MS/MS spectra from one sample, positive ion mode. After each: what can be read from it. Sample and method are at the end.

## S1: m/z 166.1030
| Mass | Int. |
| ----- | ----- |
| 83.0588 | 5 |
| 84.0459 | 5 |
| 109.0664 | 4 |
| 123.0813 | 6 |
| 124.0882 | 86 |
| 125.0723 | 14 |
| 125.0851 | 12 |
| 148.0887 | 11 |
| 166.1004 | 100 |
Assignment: No annotation. It comes off at 7.7 min.

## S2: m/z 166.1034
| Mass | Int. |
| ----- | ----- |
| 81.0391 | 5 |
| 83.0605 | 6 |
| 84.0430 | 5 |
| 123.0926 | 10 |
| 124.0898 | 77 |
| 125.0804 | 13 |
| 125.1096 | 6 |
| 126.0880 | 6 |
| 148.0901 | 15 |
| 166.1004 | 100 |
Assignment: Unknown. It comes off at 7.9 min.

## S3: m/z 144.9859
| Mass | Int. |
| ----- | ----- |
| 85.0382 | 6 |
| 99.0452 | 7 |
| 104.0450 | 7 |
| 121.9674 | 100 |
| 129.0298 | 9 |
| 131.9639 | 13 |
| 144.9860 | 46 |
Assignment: Tentative composition C5H2N2NaS+. Some main peaks are unassigned, so the spectrum may be mixed. It comes off at 8.1 min.

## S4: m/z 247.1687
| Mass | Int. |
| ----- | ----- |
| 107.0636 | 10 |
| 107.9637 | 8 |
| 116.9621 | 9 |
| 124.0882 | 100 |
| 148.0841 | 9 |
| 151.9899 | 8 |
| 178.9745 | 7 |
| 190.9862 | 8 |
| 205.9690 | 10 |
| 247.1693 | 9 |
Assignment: Tentative composition C12H19N6+. A better scan would help confirm this. It comes off at 8.2 min.

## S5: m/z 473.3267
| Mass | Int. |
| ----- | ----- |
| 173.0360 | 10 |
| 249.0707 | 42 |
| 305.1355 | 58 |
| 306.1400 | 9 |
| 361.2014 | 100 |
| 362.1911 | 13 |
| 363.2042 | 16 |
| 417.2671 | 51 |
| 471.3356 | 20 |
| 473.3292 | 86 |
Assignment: Assigned ions: 417.2671 C25H37O5+, 361.2014 C21H29O5+. Tentative composition C29H45O5+. It comes off at 8.2 min.

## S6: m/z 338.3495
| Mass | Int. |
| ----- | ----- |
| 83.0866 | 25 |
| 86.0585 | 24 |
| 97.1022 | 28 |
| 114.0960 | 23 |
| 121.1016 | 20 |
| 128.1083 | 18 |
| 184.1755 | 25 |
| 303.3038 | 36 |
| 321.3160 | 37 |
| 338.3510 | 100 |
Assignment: Small ions: 121.1016 C9H13+, 97.1022 C7H13+, 83.0866 C6H11+. It comes off at 8.3 min.

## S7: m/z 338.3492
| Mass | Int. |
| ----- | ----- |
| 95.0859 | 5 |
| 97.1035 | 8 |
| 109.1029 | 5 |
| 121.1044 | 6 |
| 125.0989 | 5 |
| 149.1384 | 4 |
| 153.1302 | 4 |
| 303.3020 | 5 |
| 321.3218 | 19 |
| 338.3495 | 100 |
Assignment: Neutral losses: NH3 to 321.3218. Small ions: 95.0859 C7H11+. It comes off at 8.3 min.

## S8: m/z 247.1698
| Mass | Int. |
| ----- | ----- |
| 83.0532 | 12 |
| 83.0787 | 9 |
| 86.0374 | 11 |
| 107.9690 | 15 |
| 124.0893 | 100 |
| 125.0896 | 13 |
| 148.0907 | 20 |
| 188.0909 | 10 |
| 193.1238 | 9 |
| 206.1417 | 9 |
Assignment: Tentative composition C16H23O2+. A better scan would help confirm this. It comes off at 8.3 min.

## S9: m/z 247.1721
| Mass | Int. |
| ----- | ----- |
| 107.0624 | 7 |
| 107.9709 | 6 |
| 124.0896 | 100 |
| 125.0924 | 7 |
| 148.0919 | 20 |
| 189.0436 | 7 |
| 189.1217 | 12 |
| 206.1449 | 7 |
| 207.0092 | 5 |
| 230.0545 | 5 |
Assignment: Possibly a dimer of the ion at 124.0896. Candidate ion formulas, none certain: C13H27O2S+ (36% of fragment height). It comes off at 8.4 min.

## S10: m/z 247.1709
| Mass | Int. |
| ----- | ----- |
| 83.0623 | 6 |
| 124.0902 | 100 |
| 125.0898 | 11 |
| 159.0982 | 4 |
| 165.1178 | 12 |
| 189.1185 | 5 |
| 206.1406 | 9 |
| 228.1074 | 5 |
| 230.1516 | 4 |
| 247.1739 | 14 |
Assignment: Tentative composition C16H23O2+. A better scan would help confirm this. Some main peaks are unassigned, so the spectrum may be mixed. It comes off at 8.4 min.

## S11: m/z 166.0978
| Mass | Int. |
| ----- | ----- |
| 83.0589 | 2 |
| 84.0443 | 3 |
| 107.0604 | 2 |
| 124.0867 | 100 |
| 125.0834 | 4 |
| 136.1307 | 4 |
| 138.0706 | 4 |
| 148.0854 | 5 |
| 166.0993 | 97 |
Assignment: Neutral losses: C2H2O to 124.0867. Candidate ion formulas, none certain: C8H12N3O+ (63% of fragment height). The first would be C8H11N3O as [M+H]+. It comes off at 8.5 min.

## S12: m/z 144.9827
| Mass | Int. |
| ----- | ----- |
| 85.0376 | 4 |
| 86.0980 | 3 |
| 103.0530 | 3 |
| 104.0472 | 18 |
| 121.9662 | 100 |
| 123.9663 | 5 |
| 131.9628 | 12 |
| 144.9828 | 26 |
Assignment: Reads as inorganic or metal-containing ion. It comes off at 8.5 min.

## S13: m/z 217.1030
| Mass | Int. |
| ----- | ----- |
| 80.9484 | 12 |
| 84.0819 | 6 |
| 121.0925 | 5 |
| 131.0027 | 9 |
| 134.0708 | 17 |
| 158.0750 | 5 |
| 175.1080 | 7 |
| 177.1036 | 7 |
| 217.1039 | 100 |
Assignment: Reads as inorganic or metal-containing ion. A better scan would help confirm this. It comes off at 8.7 min.

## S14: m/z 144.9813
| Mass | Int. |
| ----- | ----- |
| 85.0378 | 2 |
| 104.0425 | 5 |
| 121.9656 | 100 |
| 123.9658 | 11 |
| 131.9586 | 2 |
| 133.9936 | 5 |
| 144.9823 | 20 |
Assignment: Reads as inorganic or metal-containing ion. It comes off at 8.7 min.

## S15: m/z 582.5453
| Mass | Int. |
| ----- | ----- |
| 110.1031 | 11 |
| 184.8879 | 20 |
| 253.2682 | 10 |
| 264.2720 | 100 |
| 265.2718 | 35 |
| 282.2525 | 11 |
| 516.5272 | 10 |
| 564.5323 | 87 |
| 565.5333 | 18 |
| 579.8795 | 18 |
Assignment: Neutral losses: H2O to 564.5323. Composition C36H72NO4+; not identified further. Some main peaks are unassigned, so the spectrum may be mixed. It comes off at 8.7 min.

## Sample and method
Organism: Homo sapiens
Mass spectrometer: impact
Study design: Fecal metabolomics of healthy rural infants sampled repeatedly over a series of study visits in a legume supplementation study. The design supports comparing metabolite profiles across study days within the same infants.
Run details: clinical group: healthy; extract: ethanol-water (9:1); material: feces; method: C18 reverse phase, ESI positive, Maxis Impact HD; time: day 2
Project: Malawi Legume Study
Keywords: Stool, metabolomics
Accession: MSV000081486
